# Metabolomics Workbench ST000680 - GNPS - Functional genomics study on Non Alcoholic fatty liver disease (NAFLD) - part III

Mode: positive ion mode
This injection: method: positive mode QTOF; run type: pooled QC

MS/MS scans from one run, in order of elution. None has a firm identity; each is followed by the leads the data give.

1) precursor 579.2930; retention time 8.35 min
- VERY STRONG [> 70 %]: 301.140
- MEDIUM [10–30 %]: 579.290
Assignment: Ion formula probably C32H44NaO8+. Estimated probability 0.82.
Peak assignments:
301.140: C16H22NaO4+
579.290: C32H44NaO8+ (precursor)

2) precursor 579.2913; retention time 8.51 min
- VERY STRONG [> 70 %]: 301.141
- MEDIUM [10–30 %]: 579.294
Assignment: Ion formula probably C32H44NaO8+. Estimated probability 0.82.
Peak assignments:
301.141: C16H22NaO4+
579.294: C32H44NaO8+ (precursor)

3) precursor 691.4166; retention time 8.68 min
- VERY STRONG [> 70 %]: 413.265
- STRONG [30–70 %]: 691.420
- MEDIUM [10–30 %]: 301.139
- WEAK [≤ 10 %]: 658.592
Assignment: Ion formula probably C40H60NaO8+. Estimated probability 0.83.
Peak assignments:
301.139: C16H22NaO4+
413.265: C24H38NaO4+
691.420: C40H60NaO8+ (precursor)

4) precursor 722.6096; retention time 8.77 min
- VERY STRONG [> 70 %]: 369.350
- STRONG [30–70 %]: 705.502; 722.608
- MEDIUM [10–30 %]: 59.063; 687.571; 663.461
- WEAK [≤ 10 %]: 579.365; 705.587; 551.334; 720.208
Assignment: Probably CE 20:4;O2, C47H76O4, as [M+NH4]+. A better scan would help confirm this. Estimated probability 0.78.
Peak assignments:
369.350: C27H45+
687.571: C47H75O3+
722.608: C47H80NO4+ (precursor)

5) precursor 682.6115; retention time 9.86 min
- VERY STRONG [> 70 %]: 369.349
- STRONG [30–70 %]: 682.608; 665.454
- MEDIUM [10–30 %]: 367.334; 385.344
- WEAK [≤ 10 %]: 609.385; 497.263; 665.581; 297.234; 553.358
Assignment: Ion formula probably C45H80NO3+. A better scan would help confirm this.

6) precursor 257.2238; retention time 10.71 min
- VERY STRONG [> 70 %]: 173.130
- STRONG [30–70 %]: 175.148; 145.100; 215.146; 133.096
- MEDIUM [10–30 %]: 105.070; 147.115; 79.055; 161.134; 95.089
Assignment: Small ions: 145.100 C11H13+, 79.055 C6H7+.

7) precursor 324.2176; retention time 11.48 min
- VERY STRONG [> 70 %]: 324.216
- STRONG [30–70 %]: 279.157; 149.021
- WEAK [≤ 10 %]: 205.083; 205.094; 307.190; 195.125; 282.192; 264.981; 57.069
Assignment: Ion formula probably C18H30NO4+. A better scan would help confirm this.
